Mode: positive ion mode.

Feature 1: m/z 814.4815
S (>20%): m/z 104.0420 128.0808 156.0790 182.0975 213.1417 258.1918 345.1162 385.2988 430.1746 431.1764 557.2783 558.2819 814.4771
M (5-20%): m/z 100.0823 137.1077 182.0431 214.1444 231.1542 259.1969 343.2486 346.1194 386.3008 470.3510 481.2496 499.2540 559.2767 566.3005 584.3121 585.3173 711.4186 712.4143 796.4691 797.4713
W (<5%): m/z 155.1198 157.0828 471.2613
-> Mass differences fit H2O to 796.4691. Low-mass fragments fit 137.1077 C8H13N2+. Elutes at 2.1 min.

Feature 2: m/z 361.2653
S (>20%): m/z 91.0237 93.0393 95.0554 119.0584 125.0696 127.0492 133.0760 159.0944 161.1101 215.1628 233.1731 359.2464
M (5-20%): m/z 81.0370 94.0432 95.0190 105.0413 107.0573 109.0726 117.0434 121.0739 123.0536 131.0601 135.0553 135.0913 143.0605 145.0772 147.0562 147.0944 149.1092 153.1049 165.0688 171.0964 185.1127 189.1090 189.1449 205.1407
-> Low-mass fragments fit 143.0605 C9H7N2+, 135.0913 C8H11N2+, 133.0760 C8H9N2+, 131.0601 C8H7N2+. Elutes at 4.8 min.

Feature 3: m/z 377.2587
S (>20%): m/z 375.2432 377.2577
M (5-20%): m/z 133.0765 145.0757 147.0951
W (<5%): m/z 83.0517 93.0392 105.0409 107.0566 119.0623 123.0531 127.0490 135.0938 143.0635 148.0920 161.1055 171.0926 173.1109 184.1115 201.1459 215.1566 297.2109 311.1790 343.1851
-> Low-mass fragments fit 145.0757 C9H9N2+, 133.0765 C8H9N2+. Ranked ion formulas (unconfirmed): C25H33N2O+ 0.16. Elutes at 4.3 min.

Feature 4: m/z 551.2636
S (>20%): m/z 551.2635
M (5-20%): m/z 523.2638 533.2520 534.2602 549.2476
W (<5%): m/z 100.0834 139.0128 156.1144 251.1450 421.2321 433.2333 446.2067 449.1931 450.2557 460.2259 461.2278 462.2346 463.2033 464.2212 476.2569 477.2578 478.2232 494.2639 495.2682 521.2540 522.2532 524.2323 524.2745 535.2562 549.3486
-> Mass differences fit H2O to 533.2520. Ranked ion formulas (unconfirmed): C31H36N4NaO4+ 0.08. Elutes at 4.0 min.

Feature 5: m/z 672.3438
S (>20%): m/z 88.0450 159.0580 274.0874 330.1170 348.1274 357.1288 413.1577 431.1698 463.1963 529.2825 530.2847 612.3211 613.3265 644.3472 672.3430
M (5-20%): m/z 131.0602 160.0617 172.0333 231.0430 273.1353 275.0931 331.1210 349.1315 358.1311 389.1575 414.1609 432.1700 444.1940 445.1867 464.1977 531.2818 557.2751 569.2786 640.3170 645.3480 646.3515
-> Mass differences fit CO to 644.3472, CH4O to 640.3170, C2H4O2 to 612.3211. Low-mass fragments fit 131.0602 C8H7N2+. Elutes at 1.9 min.

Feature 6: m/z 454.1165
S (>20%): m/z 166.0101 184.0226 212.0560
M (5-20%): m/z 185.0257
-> Unassigned. Elutes at 2.5 min.

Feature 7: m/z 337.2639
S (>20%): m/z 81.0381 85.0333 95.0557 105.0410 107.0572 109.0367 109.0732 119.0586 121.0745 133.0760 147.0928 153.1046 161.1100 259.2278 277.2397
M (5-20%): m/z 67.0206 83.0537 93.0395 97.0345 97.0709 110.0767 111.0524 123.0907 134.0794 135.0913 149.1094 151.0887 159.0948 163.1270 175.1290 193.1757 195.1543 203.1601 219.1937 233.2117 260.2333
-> Low-mass fragments fit 135.0913 C8H11N2+, 133.0760 C8H9N2+. Elutes at 4.9 min.

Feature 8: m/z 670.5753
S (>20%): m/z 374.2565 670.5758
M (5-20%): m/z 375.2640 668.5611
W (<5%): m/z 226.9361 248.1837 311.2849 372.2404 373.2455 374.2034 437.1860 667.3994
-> Unknown. Elutes at 9.1 min.

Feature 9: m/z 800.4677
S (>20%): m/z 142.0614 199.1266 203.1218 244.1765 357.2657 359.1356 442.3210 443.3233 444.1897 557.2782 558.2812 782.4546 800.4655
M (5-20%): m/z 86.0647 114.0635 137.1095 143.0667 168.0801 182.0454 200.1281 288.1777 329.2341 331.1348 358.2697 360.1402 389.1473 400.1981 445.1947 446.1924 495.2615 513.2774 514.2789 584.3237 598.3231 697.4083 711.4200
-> Mass differences fit H2O to 782.4546. Low-mass fragments fit 142.0614 C5H8N3O2+. Elutes at 2.1 min.

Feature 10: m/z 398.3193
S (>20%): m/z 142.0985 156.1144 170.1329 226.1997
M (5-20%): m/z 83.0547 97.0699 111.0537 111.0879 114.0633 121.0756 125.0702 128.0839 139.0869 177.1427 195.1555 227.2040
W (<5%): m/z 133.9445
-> Low-mass fragments fit 139.0869 C7H11N2O+, 121.0756 C7H9N2+. Elutes at 3.8 min.

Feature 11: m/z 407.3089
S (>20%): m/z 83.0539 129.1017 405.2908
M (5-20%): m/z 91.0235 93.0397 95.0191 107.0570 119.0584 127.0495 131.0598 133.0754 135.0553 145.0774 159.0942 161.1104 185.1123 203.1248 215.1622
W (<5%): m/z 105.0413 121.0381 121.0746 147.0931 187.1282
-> Low-mass fragments fit 133.0754 C8H9N2+, 131.0598 C8H7N2+. Elutes at 5.0 min.

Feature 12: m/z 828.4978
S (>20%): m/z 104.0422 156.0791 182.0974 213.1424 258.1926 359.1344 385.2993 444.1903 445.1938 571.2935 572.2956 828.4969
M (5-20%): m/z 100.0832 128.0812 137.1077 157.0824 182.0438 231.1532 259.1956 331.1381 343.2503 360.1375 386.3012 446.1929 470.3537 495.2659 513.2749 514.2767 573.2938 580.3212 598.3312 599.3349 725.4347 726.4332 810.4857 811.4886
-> Mass differences fit H2O to 810.4857. Low-mass fragments fit 137.1077 C8H13N2+. Elutes at 3.1 min.

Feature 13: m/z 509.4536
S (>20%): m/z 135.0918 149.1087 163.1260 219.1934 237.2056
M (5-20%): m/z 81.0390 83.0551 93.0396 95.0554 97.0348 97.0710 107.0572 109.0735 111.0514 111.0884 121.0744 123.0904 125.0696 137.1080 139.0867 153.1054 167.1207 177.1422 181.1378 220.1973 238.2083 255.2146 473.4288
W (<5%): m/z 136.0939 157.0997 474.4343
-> Low-mass fragments fit 139.0867 C7H11N2O+, 135.0918 C8H11N2+. Elutes at 4.2 min.

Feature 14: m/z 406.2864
S (>20%): m/z 374.2586 [C25H32N3+ (loss of CH4O)] 375.2610 406.2871 [C26H36N3O+ (precursor)]
-> Likely formula C26H35N3O ([M+H]+, ion C26H36N3O+). Elutes at 3.3 min.

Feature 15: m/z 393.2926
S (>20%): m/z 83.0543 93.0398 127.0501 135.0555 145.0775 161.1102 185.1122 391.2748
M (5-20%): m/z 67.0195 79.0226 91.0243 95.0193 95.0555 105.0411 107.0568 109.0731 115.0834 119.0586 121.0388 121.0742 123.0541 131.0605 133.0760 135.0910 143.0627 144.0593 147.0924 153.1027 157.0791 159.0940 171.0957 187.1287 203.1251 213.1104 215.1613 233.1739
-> Low-mass fragments fit 153.1027 C8H13N2O+, 133.0760 C8H9N2+, 131.0605 C8H7N2+, 127.0501 C5H7N2O2+. Elutes at 4.6 min.

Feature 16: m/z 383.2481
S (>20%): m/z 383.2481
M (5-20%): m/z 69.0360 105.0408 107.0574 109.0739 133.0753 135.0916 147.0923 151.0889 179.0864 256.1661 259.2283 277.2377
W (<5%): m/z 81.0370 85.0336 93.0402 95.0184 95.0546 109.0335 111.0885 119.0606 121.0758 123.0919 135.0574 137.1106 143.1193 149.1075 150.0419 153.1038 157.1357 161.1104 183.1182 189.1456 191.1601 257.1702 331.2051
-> Low-mass fragments fit 149.1075 C9H13N2+, 147.0923 C9H11N2+, 135.0916 C8H11N2+, 123.0919 C7H11N2+, 121.0758 C7H9N2+, 119.0606 C7H7N2+. Elutes at 4.7 min.

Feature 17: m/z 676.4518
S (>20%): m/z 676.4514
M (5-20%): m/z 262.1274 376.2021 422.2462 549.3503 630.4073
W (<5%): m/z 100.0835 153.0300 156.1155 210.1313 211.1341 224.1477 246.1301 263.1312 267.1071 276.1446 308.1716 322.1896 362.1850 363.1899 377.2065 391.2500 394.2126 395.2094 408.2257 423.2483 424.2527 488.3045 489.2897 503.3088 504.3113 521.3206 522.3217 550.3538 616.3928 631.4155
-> Mass differences fit C2H6O to 630.4073. Low-mass fragments fit 153.0300 C6H5N2O3+. Elutes at 4.4 min.

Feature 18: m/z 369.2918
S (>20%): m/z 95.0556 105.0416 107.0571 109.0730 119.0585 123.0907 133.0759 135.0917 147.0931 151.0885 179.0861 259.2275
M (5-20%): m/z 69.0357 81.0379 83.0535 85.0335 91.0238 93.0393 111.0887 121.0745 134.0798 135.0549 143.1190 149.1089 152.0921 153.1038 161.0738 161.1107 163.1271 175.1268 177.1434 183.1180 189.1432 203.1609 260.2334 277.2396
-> Low-mass fragments fit 135.0917 C8H11N2+, 133.0759 C8H9N2+. Elutes at 4.7 min.

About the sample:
Source: Moorena bouillonii
Acquired on: impact HD
This injection: material: cyanobacterial biomass; setting: Palmyra Atoll; latitude and longitude as deposited: 5.90 N, 162.12 W; shrimp association: shrimp; extract: dichloromethane-methanol (2:1)
Project: Moorena bouillonii extracts
Repository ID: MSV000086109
